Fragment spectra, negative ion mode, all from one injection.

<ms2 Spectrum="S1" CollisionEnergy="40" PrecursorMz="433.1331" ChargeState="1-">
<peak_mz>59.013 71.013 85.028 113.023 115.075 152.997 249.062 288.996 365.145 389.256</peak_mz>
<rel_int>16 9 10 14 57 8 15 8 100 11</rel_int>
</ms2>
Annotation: Tentative composition C16H26NaO12-. This ion alone may not settle the call. The spectrum may be mixed. RT = 342 s

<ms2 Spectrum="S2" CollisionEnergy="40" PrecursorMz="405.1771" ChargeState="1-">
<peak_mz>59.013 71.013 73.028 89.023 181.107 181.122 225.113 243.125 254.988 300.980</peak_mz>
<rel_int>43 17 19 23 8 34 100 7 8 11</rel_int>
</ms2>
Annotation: Precursor loses C6H12O6 to 225.113. The spectrum may be mixed. RT = 343 s

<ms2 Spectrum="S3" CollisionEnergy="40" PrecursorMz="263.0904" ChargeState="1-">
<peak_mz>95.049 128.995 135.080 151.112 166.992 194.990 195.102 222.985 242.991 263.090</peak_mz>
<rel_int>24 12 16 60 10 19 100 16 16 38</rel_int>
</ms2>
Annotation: Tentative composition C14H15O5-. The spectrum may be mixed. RT = 342 s

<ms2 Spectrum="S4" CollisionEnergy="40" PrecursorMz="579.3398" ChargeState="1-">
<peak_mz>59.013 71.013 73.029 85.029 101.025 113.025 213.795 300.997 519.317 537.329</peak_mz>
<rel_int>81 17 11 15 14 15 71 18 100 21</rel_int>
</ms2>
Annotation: Unknown. RT = 340 s

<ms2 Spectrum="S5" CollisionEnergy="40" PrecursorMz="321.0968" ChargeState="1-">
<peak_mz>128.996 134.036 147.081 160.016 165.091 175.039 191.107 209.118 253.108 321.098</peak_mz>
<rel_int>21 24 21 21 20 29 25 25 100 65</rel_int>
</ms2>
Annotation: Unknown. The spectrum may be mixed. RT = 340 s

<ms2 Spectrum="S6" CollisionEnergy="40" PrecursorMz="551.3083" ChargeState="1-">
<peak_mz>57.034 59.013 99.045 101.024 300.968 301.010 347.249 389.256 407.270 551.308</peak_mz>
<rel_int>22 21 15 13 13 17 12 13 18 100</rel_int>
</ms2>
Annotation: Unassigned. RT = 345 s

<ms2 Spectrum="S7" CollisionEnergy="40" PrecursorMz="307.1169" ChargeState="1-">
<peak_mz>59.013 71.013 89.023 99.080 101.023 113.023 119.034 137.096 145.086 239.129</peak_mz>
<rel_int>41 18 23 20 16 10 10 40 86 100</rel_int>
<annotation>"C2H3O2-" "C3H3O2-" "C3H5O3-" "C6H11O-" "C4H5O3-" "C5H5O3-" "C4H7O4-" "C9H13O-" "C7H13O3-" ""</annotation>
</ms2>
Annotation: C14H20NaO6-; most likely C13H20O4 as [M-H+HCOONa]-. No structure assigned. This ion alone may not settle the call. The spectrum may be mixed. RT = 343 s

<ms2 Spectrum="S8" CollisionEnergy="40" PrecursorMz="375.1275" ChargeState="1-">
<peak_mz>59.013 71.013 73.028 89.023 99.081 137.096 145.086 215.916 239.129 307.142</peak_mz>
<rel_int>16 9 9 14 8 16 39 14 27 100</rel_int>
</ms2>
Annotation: Tentative composition C14H24NaO10-. This ion alone may not settle the call. The spectrum may be mixed. RT = 343 s

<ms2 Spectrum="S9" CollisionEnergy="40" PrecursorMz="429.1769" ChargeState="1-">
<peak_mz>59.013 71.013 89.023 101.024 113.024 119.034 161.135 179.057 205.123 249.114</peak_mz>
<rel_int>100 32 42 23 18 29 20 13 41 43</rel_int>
<annotation>"C2H3O2-" "C3H3O2-" "C3H5O3-" "C4H5O3-" "C5H5O3-" "C4H7O4-" "" "" "" ""</annotation>
</ms2>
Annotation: Tentative composition C20H29O10-. This scan alone may not settle the call. The spectrum may be mixed. RT = 342 s

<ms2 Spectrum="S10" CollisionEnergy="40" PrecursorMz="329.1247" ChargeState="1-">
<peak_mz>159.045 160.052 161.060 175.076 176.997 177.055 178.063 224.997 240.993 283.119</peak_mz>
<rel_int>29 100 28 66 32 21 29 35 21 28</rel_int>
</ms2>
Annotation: Tentative composition C15H21O8-. The spectrum may be mixed. RT = 338 s

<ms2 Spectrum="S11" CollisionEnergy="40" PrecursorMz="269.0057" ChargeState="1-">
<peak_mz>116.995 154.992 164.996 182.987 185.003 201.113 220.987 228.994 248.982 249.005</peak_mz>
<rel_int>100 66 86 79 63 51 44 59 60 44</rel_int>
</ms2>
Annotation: Tentative composition C7H4F7O3-. This scan alone may not settle the call. The spectrum may be mixed. RT = 340 s

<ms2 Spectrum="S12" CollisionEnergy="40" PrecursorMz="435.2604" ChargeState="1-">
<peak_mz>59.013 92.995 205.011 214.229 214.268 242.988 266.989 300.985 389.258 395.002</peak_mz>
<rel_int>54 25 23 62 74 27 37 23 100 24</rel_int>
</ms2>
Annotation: No confident match or formula. The spectrum may be mixed. RT = 345 s

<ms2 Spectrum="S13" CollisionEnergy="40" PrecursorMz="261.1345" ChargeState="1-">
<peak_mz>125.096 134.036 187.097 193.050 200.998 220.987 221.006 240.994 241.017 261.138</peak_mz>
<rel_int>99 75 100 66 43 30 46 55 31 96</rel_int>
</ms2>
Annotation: No confident match or formula. The spectrum may be mixed. RT = 339 s

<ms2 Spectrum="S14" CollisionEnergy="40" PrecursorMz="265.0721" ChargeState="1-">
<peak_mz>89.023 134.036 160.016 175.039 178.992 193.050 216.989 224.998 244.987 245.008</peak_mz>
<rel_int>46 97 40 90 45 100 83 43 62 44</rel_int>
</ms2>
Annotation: C13H13O6-; most likely C13H14O6 as [M-H]-. No structure assigned. The spectrum may be mixed. RT = 340 s

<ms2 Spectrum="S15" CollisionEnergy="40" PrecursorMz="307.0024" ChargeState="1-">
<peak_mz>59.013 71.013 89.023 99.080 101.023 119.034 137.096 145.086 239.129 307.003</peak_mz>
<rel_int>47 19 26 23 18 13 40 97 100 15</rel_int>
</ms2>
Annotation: No annotation. The spectrum may be mixed. RT = 343 s

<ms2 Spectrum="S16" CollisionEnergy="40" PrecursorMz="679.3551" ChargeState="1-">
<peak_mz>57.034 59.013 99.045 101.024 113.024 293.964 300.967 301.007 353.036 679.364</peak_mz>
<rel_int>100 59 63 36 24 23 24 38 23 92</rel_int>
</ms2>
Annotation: Unknown. RT = 342 s

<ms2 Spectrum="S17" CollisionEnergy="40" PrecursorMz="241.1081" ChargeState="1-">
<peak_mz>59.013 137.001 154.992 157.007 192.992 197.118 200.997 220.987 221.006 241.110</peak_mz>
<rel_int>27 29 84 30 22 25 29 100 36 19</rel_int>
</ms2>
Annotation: Composition C12H17O5-; not identified further. This ion alone may not settle the call. Much of the strong signal is not assigned to this ion. The spectrum may be mixed. RT = 343 s

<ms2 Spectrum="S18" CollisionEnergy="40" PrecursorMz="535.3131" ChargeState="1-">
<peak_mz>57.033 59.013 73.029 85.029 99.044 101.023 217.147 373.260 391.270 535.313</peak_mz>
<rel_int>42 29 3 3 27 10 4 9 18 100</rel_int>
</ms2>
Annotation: Formula candidates: C27H43N4O7- (86% of fragment height). RT = 342 s

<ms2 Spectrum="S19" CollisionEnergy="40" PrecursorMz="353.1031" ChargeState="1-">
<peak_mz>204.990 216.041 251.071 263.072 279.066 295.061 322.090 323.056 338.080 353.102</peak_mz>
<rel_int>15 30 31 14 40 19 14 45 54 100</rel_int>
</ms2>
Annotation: Composition C20H17O6-; not identified further. The spectrum may be mixed. RT = 338 s

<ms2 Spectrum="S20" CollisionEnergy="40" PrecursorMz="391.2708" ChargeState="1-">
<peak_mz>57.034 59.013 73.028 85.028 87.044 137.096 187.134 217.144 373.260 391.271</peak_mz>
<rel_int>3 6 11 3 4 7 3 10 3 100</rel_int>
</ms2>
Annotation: Formula candidates: C21H35N4O3- (64% of fragment height). RT = 340 s

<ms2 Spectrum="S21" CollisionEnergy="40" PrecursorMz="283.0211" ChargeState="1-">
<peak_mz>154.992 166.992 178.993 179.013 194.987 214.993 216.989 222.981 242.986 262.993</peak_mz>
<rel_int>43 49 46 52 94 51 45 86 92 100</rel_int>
<annotation>"" "" "C4HF6O-" "C4H4F5O2-" "C4HF6O2- (C4H5FO lost)" "" "" "C5HF6O3- (C3H5F lost)" "" ""</annotation>
</ms2>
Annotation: Tentative composition C8H6F7O3-. The spectrum may be mixed. RT = 342 s

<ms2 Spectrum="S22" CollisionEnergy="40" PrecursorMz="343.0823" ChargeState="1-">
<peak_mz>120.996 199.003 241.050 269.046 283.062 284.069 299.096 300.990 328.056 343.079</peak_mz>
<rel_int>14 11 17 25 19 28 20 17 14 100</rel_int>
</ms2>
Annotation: Tentative composition C18H15O7-. The spectrum may be mixed. RT = 339 s

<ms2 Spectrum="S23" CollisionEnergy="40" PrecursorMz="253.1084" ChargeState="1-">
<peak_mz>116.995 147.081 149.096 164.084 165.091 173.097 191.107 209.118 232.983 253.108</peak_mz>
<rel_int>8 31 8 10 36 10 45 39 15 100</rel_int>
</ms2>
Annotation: Precursor loses CO2 to 209.118. RT = 340 s

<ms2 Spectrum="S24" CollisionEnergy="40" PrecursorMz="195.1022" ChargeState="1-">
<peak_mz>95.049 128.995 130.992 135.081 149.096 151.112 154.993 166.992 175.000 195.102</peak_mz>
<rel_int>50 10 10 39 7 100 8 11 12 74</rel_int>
<annotation>"C6H7O-" "" "" "C9H11O- (C2H4O2 lost)" "C10H13O- (CH2O2 lost)" "C10H15O- (CO2 lost)" "" "" "" "C11H15O3- (precursor)"</annotation>
</ms2>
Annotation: Tentative composition C11H15O3-. RT = 342 s

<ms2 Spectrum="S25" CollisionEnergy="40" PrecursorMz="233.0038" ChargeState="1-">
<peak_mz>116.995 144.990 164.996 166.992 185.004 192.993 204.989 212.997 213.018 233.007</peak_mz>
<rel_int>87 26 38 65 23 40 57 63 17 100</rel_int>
<annotation>"C5F3-" "" "" "" "" "" "" "C7H2F5O2- (HF lost)" "" ""</annotation>
</ms2>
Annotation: Tentative composition C7H3F6O2-. This ion alone may not settle the call. The spectrum may be mixed. RT = 344 s

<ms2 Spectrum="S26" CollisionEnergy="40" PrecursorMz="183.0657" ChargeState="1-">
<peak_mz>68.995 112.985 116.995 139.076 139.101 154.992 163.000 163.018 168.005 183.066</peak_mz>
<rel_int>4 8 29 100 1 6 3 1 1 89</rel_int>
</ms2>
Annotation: Precursor loses CO2 to 139.076. Formula candidates: C9H11O4- (34% of fragment height). The first would be C9H12O4 as [M-H]-. RT = 341 s

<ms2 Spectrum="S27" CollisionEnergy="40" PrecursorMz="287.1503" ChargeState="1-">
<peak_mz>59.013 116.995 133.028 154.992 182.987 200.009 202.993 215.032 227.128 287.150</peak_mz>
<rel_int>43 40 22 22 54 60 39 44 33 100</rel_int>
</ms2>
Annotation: Precursor loses C2H4O2 to 227.128. The spectrum may be mixed. RT = 342 s

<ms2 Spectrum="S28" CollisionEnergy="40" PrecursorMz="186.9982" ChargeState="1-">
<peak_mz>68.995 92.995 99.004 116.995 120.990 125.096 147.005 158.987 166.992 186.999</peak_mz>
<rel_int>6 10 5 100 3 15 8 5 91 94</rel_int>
<annotation>"CF3-" "C3F3- (C3HF3 lost)" "C5HF2- (CF4 lost)" "C5F3- (CHF3 lost)" "" "" "" "" "C6F5- (HF lost)" "C6HF6- (precursor)"</annotation>
</ms2>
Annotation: Tentative composition C6HF6-. RT = 340 s

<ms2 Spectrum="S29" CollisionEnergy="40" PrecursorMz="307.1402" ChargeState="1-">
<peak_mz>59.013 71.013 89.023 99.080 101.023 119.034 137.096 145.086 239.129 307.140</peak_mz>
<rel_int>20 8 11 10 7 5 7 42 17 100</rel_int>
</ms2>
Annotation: Precursor loses C6H10O5 to 145.086. RT = 342 s

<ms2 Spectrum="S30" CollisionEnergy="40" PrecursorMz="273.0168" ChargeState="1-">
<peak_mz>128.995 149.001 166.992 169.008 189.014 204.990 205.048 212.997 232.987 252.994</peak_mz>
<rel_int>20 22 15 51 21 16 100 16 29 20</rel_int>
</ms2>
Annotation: Tentative composition C11H10ClO6-. This ion alone may not settle the call. RT = 341 s

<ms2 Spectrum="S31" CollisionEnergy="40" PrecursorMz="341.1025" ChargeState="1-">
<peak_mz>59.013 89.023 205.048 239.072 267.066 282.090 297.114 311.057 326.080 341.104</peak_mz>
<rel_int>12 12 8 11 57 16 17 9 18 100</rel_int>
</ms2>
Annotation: Not annotated. RT = 342 s

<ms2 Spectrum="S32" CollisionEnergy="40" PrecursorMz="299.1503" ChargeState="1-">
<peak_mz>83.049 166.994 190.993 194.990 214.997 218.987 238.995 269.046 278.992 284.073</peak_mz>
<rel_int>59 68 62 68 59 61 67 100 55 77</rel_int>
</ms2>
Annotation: Not annotated. The spectrum may be mixed. RT = 343 s

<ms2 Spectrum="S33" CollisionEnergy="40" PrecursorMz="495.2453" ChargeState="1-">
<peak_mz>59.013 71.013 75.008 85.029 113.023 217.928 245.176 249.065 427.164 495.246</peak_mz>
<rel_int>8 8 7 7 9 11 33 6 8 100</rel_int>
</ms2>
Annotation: Not annotated. RT = 340 s

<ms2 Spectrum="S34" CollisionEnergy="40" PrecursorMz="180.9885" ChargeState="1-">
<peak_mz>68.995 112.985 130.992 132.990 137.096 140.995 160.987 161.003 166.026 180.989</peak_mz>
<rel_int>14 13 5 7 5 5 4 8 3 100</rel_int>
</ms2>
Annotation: Tentative composition C4F7-. This ion alone may not settle the call. RT = 341 s

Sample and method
Organism: Triticum aestivum
MS platform: Thermo Q Exactive HF-X Orbitrap
Method: negative polarity, C18
Strain: Zhengmai 7698
Extract: 80% methanol
Material: grain
This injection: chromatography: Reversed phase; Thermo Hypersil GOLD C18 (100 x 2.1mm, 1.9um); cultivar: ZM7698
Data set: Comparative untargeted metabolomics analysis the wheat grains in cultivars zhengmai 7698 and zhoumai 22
